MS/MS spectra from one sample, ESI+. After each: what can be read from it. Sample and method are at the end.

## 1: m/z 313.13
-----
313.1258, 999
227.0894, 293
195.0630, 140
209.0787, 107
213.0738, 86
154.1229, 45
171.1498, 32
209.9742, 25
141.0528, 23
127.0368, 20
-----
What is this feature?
Small ions: 171.1498 C9H19N2O+, 154.1229 C9H16NO+. RT 5.8 min.

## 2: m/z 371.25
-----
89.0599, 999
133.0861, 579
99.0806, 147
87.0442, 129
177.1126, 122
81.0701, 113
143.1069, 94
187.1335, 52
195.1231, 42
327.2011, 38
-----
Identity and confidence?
Small ions: 143.1069 C8H15O2+, 133.0861 C6H13O3+, 99.0806 C6H11O+, 89.0599 C4H9O2+, 87.0442 C4H7O2+, 81.0701 C6H9+. RT 5.7 min.

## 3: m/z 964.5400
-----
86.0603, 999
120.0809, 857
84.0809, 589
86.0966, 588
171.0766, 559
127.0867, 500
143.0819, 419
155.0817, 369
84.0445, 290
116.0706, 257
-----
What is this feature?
Small ions: 171.0766 C7H11N2O3+, 155.0817 C7H11N2O2+, 143.0819 C6H11N2O2+, 127.0867 C6H11N2O+, 120.0809 C8H10N+, 116.0706 C5H10NO2+, 86.0966 C5H12N+, 86.0603 C4H8NO+, 84.0809 C5H10N+, 84.0445 C4H6NO+. RT 5.8 min.

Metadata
Source given for the study: environmental samples
Instrument: Q Exactive
Sample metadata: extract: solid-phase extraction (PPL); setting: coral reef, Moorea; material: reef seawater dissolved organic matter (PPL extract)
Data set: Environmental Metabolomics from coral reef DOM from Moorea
